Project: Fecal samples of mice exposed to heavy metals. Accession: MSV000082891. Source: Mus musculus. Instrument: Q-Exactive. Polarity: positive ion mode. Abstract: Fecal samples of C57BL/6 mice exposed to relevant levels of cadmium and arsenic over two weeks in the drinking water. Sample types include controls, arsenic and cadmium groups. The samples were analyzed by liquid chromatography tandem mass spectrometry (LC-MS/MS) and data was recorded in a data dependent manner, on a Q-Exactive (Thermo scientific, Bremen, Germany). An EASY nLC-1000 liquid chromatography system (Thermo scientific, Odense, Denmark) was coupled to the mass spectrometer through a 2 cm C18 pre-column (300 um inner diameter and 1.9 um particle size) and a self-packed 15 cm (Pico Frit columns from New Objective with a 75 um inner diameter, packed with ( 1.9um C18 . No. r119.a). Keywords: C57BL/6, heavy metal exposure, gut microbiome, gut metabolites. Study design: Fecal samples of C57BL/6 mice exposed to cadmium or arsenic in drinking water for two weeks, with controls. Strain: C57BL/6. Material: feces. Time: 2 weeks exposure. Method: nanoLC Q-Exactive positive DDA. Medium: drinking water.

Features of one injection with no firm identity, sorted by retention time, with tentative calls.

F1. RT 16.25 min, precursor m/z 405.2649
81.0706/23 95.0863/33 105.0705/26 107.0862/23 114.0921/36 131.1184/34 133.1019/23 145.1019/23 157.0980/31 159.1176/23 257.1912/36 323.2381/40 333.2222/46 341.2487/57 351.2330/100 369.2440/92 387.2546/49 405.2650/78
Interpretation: Likely formula C24H36O5 ([M+H]+, ion C24H37O5+). (p = 0.80).
Possible structures for C24H36O5 [M+H]+ (probability): 12alpha-hydroxy-3,7-diketocholanic acid, CC(CCC(=O)O)C1CCC2C3C(=O)CC4CC(=O)CCC4(C)C3CC(O)C12C, p=15% | 3alpha,12alpha-Dihydroxy-6-oxo-5beta-chol-7-en-24-oic Acid, CC(CCC(=O)O)C1CCC2C3=CC(=O)C4CC(O)CCC4(C)C3CC(O)C21C, p=9% | 6,7-diketolithocholic acid, CC(CCC(=O)O)C1CCC2C3C(=O)C(=O)C4CC(O)CCC4(C)C3CCC12C, p=4% | 3alpha-Hydroxy-1,7-dioxo-5beta-cholan-24-oic Acid, CC(CCC(=O)O)C1CCC2C3C(=O)CC4CC(O)CC(=O)C4(C)C3CCC12C, p=4% | 2beta,3beta-Dihydroxy-6-oxo-5alpha-chol-7-en-24-oic acid, CC(CCC(=O)O)C1CCC2C3=CC(=O)C4CC(O)C(O)CC4(C)C3CCC21C, p=3% | other, p=65%
Peak assignments: 81.0706 = C6H9+ | 95.0863 = C7H11+ | 105.0705 = C8H9+ | 107.0862 = C8H11+ | 133.1019 = C10H13+ | 145.1019 = C11H13+ | 159.1176 = C12H15+ | 257.1912 = C18H25O+ loss of C6H12O4 | 323.2381 = C23H31O+ loss of CH6O4 | 333.2222 = C24H29O+ loss of H8O4 | 341.2487 = C23H33O2+ loss of CH2O2 + H2O | 351.2330 = C24H31O2+ loss of 3 H2O | 369.2440 = C24H33O3+ loss of 2 H2O | 387.2546 = C24H35O4+ loss of H2O | 405.2650 = precursor

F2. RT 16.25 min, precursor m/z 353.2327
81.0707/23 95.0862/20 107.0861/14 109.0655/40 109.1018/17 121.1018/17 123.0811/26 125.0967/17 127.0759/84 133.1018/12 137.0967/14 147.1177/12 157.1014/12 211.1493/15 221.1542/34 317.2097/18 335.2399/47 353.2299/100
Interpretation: Small ions: 147.1177 C11H15+, 137.0967 C9H13O+, 133.1018 C10H13+, 127.0759 C7H11O2+, 125.0967 C8H13O+, 123.0811 C8H11O+, 121.1018 C9H13+, 109.1018 C8H13+, 109.0655 C7H9O+, 107.0861 C8H11+, 95.0862 C7H11+, 81.0707 C6H9+.

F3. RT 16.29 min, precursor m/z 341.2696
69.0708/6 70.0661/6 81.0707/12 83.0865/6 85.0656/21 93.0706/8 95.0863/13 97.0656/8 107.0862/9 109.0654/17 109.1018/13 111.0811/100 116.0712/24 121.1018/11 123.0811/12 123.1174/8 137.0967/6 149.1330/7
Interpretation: Likely formula C20H36O4 ([M+H]+, ion C20H37O4+). (p = 0.79).
Peak assignments: 69.0708 = C5H9+ | 81.0707 = C6H9+ | 83.0865 = C6H11+ | 85.0656 = C5H9O+ | 93.0706 = C7H9+ | 95.0863 = C7H11+ | 97.0656 = C6H9O+ | 107.0862 = C8H11+ | 109.0654 = C7H9O+ | 109.1018 = C8H13+ | 111.0811 = C7H11O+ | 121.1018 = C9H13+ | 123.0811 = C8H11O+ | 123.1174 = C9H15+ | 137.0967 = C9H13O+ | 149.1330 = C11H17+ loss of C9H20O4

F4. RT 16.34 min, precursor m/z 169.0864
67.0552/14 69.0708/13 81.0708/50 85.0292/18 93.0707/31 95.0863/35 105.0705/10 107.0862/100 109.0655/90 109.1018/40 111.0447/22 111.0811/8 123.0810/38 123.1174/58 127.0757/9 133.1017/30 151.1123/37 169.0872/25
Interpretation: Likely formula C9H12O3 ([M+H]+, ion C9H13O3+). (p = 0.78).
Peak assignments: 67.0552 = C5H7+ loss of C4H6O3 | 69.0708 = C5H9+ loss of C4H4O3 | 81.0708 = C6H9+ loss of C3H4O3 | 85.0292 = C4H5O2+ loss of C5H8O | 93.0707 = C7H9+ loss of C2H4O3 | 95.0863 = C7H11+ loss of C2H2O3 | 105.0705 = C8H9+ loss of CH2O2 + H2O | 107.0862 = C8H11+ loss of CH2O3 | 109.0655 = C7H9O+ loss of C2H4O2 | 111.0447 = C6H7O2+ loss of C3H6O | 111.0811 = C7H11O+ loss of C2H2O2 | 123.0810 = C8H11O+ loss of CH2O2 | 127.0757 = C7H11O2+ loss of C2H2O | 169.0872 = precursor

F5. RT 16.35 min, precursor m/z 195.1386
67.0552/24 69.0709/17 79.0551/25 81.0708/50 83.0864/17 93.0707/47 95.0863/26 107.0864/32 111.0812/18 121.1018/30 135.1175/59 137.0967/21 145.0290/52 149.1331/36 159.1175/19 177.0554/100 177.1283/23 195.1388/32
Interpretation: Composition C12H19O2+; not identified further. (p = 1.00).
Peak assignments: 67.0552 = C5H7+ loss of C7H12O2 | 69.0709 = C5H9+ loss of C7H10O2 | 79.0551 = C6H7+ loss of C6H12O2 | 81.0708 = C6H9+ loss of C6H10O2 | 83.0864 = C6H11+ loss of C6H8O2 | 93.0707 = C7H9+ loss of C5H10O2 | 95.0863 = C7H11+ loss of C5H8O2 | 107.0864 = C8H11+ loss of C4H8O2 | 111.0812 = C7H11O+ loss of C5H8O | 121.1018 = C9H13+ loss of C3H6O2 | 135.1175 = C10H15+ loss of C2H4O2 | 137.0967 = C9H13O+ loss of C3H6O | 149.1331 = C11H17+ loss of CH2O2 | 159.1175 = C12H15+ loss of 2 H2O | 177.1283 = C12H17O+ loss of H2O | 195.1388 = precursor

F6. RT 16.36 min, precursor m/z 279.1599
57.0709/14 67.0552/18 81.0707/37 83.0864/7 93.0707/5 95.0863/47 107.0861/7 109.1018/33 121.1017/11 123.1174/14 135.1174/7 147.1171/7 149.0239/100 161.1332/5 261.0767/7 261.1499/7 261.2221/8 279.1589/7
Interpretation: [M+H]+ of C16H22O4; a weak lead is Dibutyl phthalate, CCCCOC(=O)c1ccccc1C(=O)OCCCC or something close to it. (p = 0.65).
Possible structures for C16H22O4 [M+H]+ (probability): Dibutyl phthalate, CCCCOC(=O)c1ccccc1C(=O)OCCCC, p=65% | Diisobutyl phthalate, CC(C)COC(=O)c1ccccc1C(=O)OCC(C)C, p=6% | other, p=29%
Peak assignments: 57.0709 = C4H9+ | 67.0552 = C5H7+ | 81.0707 = C6H9+ loss of C10H14O4 | 83.0864 = C6H11+ loss of C10H12O4 | 93.0707 = C7H9+ loss of C9H14O4 | 95.0863 = C7H11+ loss of C9H12O4 | 107.0861 = C8H11+ loss of C8H12O4 | 109.1018 = C8H13+ loss of C8H10O4 | 121.1017 = C9H13+ loss of C7H10O4 | 123.1174 = C9H15+ loss of C7H8O4 | 135.1174 = C10H15+ loss of C6H8O4 | 147.1171 = C11H15+ loss of C5H8O4 | 149.0239 = C8H5O3+ loss of C8H18O | 161.1332 = C12H17+ loss of C4H6O4 | 261.1499 = C16H21O3+ loss of H2O | 279.1589 = precursor

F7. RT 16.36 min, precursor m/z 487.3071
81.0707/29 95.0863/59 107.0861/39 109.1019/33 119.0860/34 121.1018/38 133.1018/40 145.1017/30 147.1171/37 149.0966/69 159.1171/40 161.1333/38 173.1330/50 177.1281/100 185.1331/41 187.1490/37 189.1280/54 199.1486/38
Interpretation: Best ion formula, uncertain: C29H43O6+. (p = 0.81).
Peak assignments: 81.0707 = C6H9+ | 95.0863 = C7H11+ | 107.0861 = C8H11+ | 109.1019 = C8H13+ | 119.0860 = C9H11+ | 121.1018 = C9H13+ | 133.1018 = C10H13+ | 145.1017 = C11H13+ | 147.1171 = C11H15+ | 149.0966 = C10H13O+ | 159.1171 = C12H15+ | 161.1333 = C12H17+ | 173.1330 = C13H17+ | 177.1281 = C12H17O+ | 185.1331 = C14H17+ | 187.1490 = C14H19+ | 189.1280 = C13H17O+ | 199.1486 = C15H19+

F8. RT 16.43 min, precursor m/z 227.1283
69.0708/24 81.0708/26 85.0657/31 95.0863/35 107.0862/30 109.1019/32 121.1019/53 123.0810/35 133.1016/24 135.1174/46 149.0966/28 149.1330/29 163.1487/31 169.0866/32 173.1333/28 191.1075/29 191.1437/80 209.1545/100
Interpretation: Likely formula C12H18O4 ([M+H]+, ion C12H19O4+). (p = 0.77).
Peak assignments: 69.0708 = C5H9+ loss of C7H10O4 | 81.0708 = C6H9+ loss of C6H10O4 | 85.0657 = C5H9O+ loss of C7H10O3 | 95.0863 = C7H11+ loss of C5H8O4 | 107.0862 = C8H11+ loss of C4H8O4 | 109.1019 = C8H13+ loss of C4H6O4 | 121.1019 = C9H13+ loss of C3H6O4 | 123.0810 = C8H11O+ loss of C4H8O3 | 133.1016 = C10H13+ loss of C2H6O4 | 135.1174 = C10H15+ loss of C2H4O4 | 149.0966 = C10H13O+ loss of C2H6O3 | 149.1330 = C11H17+ loss of CH2O4 | 169.0866 = C9H13O3+ loss of C3H6O | 191.1075 = C12H15O2+ loss of 2 H2O

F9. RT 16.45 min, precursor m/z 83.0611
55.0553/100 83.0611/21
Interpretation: Likely formula C4H6N2 ([M+H]+, ion C4H7N2+).

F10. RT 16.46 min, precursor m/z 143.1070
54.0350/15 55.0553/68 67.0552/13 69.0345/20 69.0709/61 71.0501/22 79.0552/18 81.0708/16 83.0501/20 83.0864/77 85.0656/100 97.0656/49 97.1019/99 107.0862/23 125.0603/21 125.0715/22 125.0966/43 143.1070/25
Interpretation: Likely formula C8H14O2 ([M+H]+, ion C8H15O2+). (p = 0.83).
Peak assignments: 55.0553 = C4H7+ loss of C4H8O2 | 67.0552 = C5H7+ loss of C3H8O2 | 69.0345 = C4H5O+ loss of C4H10O | 69.0709 = C5H9+ loss of C3H6O2 | 71.0501 = C4H7O+ loss of C4H8O | 79.0552 = C6H7+ loss of C2H8O2 | 81.0708 = C6H9+ loss of C2H6O2 | 83.0501 = C5H7O+ loss of C3H8O | 83.0864 = C6H11+ loss of C2H4O2 | 85.0656 = C5H9O+ loss of C3H6O | 97.0656 = C6H9O+ loss of C2H6O | 97.1019 = C7H13+ loss of CH2O2 | 107.0862 = C8H11+ loss of 2 H2O | 125.0966 = C8H13O+ loss of H2O | 143.1070 = precursor

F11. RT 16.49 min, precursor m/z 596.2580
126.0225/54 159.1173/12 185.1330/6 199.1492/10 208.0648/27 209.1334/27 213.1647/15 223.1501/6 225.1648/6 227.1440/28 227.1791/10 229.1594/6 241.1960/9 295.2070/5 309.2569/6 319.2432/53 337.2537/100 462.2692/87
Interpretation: [M+H]+ of C26H45NO10S2; a weak lead is 3-Sulfocholyltaurine, CC(CCC(=O)NCCS(=O)(=O)O)C1CCC2C3C(O)CC4CC(OS(=O)(=O)O)CCC4(C)C3CC(O)C12C or something close to it. (p = 0.52).
Possible structures for C26H45NO10S2 [M+H]+ (probability): 3-Sulfocholyltaurine, CC(CCC(=O)NCCS(=O)(=O)O)C1CCC2C3C(O)CC4CC(OS(=O)(=O)O)CCC4(C)C3CC(O)C12C, p=40% | CC(CCC(=O)NCCS(=O)(=O)O)C1CCC2C3C(OS(=O)(=O)O)CC4CC(O)CCC4(C)C3CC(O)C12C, p=13% | CC(CCC(=O)NCCS(=O)(=O)O)C1CCC2C3C(OS(=O)(=O)O)C(O)C4CC(O)CCC4(C)C3CCC12C, p=6% | other, p=41%
Peak assignments: 126.0225 = C2H8NO3S+ | 159.1173 = C12H15+ | 185.1330 = C14H17+ | 199.1492 = C15H19+ | 208.0648 = C7H14NO4S+ | 209.1334 = C16H17+ | 213.1647 = C16H21+ | 223.1501 = C17H19+ | 225.1648 = C17H21+ | 227.1440 = C16H19O+ | 229.1594 = C16H21O+ | 241.1960 = C18H25+ | 295.2070 = C21H27O+ | 319.2432 = C24H31+ | 337.2537 = C24H33O+

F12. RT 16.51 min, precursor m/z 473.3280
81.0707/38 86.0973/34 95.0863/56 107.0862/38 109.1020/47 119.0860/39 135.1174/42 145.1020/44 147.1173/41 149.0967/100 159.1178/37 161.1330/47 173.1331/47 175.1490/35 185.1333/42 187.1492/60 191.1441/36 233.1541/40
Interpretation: Small ions: 173.1331 C13H17+, 161.1330 C12H17+, 159.1178 C12H15+, 149.0967 C10H13O+, 147.1173 C11H15+, 145.1020 C11H13+, 135.1174 C10H15+, 119.0860 C9H11+, 109.1020 C8H13+, 107.0862 C8H11+, 95.0863 C7H11+, 86.0973 C5H12N+, 81.0707 C6H9+. Commonly read as 86.0973 (leucine or isoleucine immonium), though other structures fit.

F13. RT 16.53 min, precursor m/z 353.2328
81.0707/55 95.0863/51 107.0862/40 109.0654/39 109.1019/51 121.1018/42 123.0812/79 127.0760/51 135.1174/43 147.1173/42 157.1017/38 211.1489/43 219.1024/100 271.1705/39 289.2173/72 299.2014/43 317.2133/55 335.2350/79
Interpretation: Likely formula C20H32O5 ([M+H]+, ion C20H33O5+). (p = 0.87).
Peak assignments: 81.0707 = C6H9+ | 95.0863 = C7H11+ | 107.0862 = C8H11+ | 109.0654 = C7H9O+ | 109.1019 = C8H13+ | 121.1018 = C9H13+ | 123.0812 = C8H11O+ | 127.0760 = C7H11O2+ | 135.1174 = C10H15+ | 147.1173 = C11H15+ | 157.1017 = C12H13+ loss of C8H20O5 | 271.1705 = C18H23O2+ loss of C2H10O3 | 289.2173 = C19H29O2+ loss of CH2O2 + H2O | 299.2014 = C20H27O2+ loss of 3 H2O | 317.2133 = C20H29O3+ loss of 2 H2O

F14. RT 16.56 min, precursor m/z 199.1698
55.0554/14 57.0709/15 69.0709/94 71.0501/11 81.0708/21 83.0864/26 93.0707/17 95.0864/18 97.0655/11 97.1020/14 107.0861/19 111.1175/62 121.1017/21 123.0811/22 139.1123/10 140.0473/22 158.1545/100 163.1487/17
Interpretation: Likely formula C12H22O2 ([M+H]+, ion C12H23O2+). (p = 1.00).
Possible structures for C12H22O2 [M+H]+ (probability): 5-Dodecanolide, CCCCCCCC1CCCC(=O)O1, p=27% | oct-7-enyl butanoate, C=CCCCCCCOC(=O)CCC, p=9% | oct-7-enyl 2-methylpropanoate, C=CCCCCCCOC(=O)C(C)C, p=7% | [(2S)-6-methylhept-5-en-2-yl] butanoate, CCCC(=O)OC(C)CCC=C(C)C, p=4% | other, p=53%
Peak assignments: 55.0554 = C4H7+ loss of C8H16O2 | 57.0709 = C4H9+ loss of C8H14O2 | 69.0709 = C5H9+ loss of C7H14O2 | 71.0501 = C4H7O+ loss of C8H16O | 81.0708 = C6H9+ loss of C6H14O2 | 83.0864 = C6H11+ loss of C6H12O2 | 93.0707 = C7H9+ loss of C5H14O2 | 95.0864 = C7H11+ loss of C5H12O2 | 97.0655 = C6H9O+ loss of C6H14O | 97.1020 = C7H13+ loss of C5H10O2 | 107.0861 = C8H11+ loss of C4H12O2 | 111.1175 = C8H15+ loss of C4H8O2 | 121.1017 = C9H13+ loss of C3H10O2 | 139.1123 = C9H15O+ loss of C3H8O | 163.1487 = C12H19+ loss of 2 H2O

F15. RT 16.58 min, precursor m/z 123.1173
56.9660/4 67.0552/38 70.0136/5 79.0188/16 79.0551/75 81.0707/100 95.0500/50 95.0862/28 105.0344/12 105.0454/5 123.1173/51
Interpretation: Composition C9H15+; not identified further. This scan alone may not settle the call. (p = 0.97).
Peak assignments: 67.0552 = C5H7+ loss of C4H8 | 79.0551 = C6H7+ loss of C3H8 | 81.0707 = C6H9+ loss of C3H6 | 95.0862 = C7H11+ loss of C2H4 | 123.1173 = precursor

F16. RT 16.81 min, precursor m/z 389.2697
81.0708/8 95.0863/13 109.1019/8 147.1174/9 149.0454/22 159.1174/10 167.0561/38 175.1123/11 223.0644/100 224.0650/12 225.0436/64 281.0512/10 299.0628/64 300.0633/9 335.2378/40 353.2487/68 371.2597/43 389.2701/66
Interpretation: Reads as siloxane background ion. (p = 0.95)

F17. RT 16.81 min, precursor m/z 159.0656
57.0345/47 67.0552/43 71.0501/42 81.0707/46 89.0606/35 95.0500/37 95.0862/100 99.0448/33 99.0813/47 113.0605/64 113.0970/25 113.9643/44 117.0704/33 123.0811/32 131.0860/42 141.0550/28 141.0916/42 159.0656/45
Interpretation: Composition C7H11O4+; not identified further. (p = 0.99).
Peak assignments: 57.0345 = C3H5O+ loss of C4H6O3 | 67.0552 = C5H7+ loss of C2H4O4 | 71.0501 = C4H7O+ loss of C3H4O3 | 81.0707 = C6H9+ loss of CH2O4 | 89.0606 = C4H9O2+ loss of C3H2O2 | 95.0500 = C6H7O+ loss of CH2O2 + H2O | 99.0448 = C5H7O2+ loss of C2H4O2 | 113.0605 = C6H9O2+ loss of CH2O2 | 141.0550 = C7H9O3+ loss of H2O | 159.0656 = precursor

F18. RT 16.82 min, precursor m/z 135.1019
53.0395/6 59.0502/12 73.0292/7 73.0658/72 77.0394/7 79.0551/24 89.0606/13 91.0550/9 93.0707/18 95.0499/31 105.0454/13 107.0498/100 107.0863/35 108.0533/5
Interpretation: Composition C6H15O3+; not identified further.

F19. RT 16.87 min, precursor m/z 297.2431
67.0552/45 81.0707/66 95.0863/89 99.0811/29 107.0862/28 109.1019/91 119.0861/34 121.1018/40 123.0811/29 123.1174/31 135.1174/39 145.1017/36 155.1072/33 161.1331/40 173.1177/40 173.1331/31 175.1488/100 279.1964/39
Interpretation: Composition C18H33O3+; not identified further. (p = 1.00).
Peak assignments: 67.0552 = C5H7+ | 81.0707 = C6H9+ | 95.0863 = C7H11+ | 99.0811 = C6H11O+ loss of C12H22O2 | 107.0862 = C8H11+ loss of C10H22O3 | 109.1019 = C8H13+ loss of C10H20O3 | 119.0861 = C9H11+ loss of C9H22O3 | 121.1018 = C9H13+ loss of C9H20O3 | 123.0811 = C8H11O+ loss of C10H22O2 | 123.1174 = C9H15+ loss of C9H18O3 | 135.1174 = C10H15+ loss of C8H18O3 | 145.1017 = C11H13+ loss of C7H20O3 | 155.1072 = C9H15O2+ loss of C9H18O | 161.1331 = C12H17+ loss of C6H16O3 | 173.1177 = C9H17O3+ loss of C9H16

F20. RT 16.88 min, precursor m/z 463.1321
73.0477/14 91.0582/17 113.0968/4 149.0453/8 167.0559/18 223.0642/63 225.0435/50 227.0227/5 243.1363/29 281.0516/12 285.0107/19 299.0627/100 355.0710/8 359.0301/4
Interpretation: Not annotated.

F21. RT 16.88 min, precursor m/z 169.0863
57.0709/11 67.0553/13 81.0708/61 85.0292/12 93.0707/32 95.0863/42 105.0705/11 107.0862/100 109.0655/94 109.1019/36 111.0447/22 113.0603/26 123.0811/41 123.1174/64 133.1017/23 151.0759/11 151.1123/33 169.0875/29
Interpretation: Likely formula C9H12O3 ([M+H]+, ion C9H13O3+). (p = 0.78).
Peak assignments: 57.0709 = C4H9+ loss of C5H4O3 | 67.0553 = C5H7+ loss of C4H6O3 | 81.0708 = C6H9+ loss of C3H4O3 | 85.0292 = C4H5O2+ loss of C5H8O | 93.0707 = C7H9+ loss of C2H4O3 | 95.0863 = C7H11+ loss of C2H2O3 | 105.0705 = C8H9+ loss of CH2O2 + H2O | 107.0862 = C8H11+ loss of CH2O3 | 109.0655 = C7H9O+ loss of C2H4O2 | 111.0447 = C6H7O2+ loss of C3H6O | 113.0603 = C6H9O2+ loss of C3H4O | 123.0811 = C8H11O+ loss of CH2O2 | 151.0759 = C9H11O2+ loss of H2O | 169.0875 = precursor

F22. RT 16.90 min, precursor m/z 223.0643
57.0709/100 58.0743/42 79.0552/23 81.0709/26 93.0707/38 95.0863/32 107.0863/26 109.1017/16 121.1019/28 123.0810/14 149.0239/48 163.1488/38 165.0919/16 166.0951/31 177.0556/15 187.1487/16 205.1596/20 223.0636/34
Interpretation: Small ions: 107.0863 C8H11+, 95.0863 C7H11+, 93.0707 C7H9+, 81.0709 C6H9+, 79.0552 C6H7+, 57.0709 C4H9+.

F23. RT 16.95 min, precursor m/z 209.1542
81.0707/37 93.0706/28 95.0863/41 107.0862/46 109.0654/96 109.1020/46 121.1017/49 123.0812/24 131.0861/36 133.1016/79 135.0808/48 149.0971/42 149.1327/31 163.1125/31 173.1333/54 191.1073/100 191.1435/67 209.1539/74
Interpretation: Composition C13H21O2+; not identified further. (p = 1.00).
Peak assignments: 81.0707 = C6H9+ loss of C7H12O2 | 93.0706 = C7H9+ loss of C6H12O2 | 95.0863 = C7H11+ loss of C6H10O2 | 107.0862 = C8H11+ loss of C5H10O2 | 109.0654 = C7H9O+ loss of C6H12O | 109.1020 = C8H13+ loss of C5H8O2 | 121.1017 = C9H13+ loss of C4H8O2 | 123.0812 = C8H11O+ loss of C5H10O | 131.0861 = C10H11+ loss of C3H10O2 | 133.1016 = C10H13+ loss of C3H8O2 | 135.0808 = C9H11O+ loss of C4H10O | 149.0971 = C10H13O+ loss of C3H8O | 149.1327 = C11H17+ loss of C2H4O2 | 163.1125 = C11H15O+ loss of C2H6O | 173.1333 = C13H17+ loss of 2 H2O | 191.1435 = C13H19O+ loss of H2O | 209.1539 = precursor

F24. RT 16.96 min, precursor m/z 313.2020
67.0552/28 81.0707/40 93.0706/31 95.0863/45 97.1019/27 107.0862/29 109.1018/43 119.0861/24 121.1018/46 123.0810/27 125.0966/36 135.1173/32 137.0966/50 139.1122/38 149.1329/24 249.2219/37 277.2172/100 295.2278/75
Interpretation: Composition C17H29O5+; not identified further. Another ion of the same compound would help confirm this. (p = 0.98).
Peak assignments: 67.0552 = C5H7+ | 81.0707 = C6H9+ | 93.0706 = C7H9+ | 95.0863 = C7H11+ | 97.1019 = C7H13+ | 107.0862 = C8H11+ | 109.1018 = C8H13+ | 119.0861 = C9H11+ loss of C8H18O5 | 121.1018 = C9H13+ loss of C8H16O5 | 123.0810 = C8H11O+ loss of C9H18O4 | 125.0966 = C8H13O+ loss of C9H16O4 | 135.1173 = C10H15+ loss of C7H14O5 | 137.0966 = C9H13O+ loss of C8H16O4 | 139.1122 = C9H15O+ loss of C8H14O4 | 149.1329 = C11H17+ loss of C6H12O5

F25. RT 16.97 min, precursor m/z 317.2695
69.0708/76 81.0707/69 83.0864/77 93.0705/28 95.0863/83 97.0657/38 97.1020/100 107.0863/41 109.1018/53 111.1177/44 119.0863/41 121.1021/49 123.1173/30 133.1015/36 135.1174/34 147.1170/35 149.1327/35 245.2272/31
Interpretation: [M+H]+ of C18H36O4; probably 9,10-Dihydroxystearic acid, CCCCCCCCC(O)C(O)CCCCCCCC(=O)O or a near isomer. Class: Fatty Acyls. (p = 0.83).
Peak assignments: 69.0708 = C5H9+ | 81.0707 = C6H9+ | 83.0864 = C6H11+ | 93.0705 = C7H9+ | 95.0863 = C7H11+ | 97.0657 = C6H9O+ | 97.1020 = C7H13+ | 107.0863 = C8H11+ | 109.1018 = C8H13+ | 111.1177 = C8H15+ | 119.0863 = C9H11+ loss of C9H26O4 | 121.1021 = C9H13+ loss of C9H24O4 | 123.1173 = C9H15+ loss of C9H22O4 | 133.1015 = C10H13+ loss of C8H24O4 | 135.1174 = C10H15+ loss of C8H22O4 | 147.1170 = C11H15+ loss of C7H22O4 | 149.1327 = C11H17+ loss of C7H20O4 | 245.2272 = C18H29+ loss of H8O4
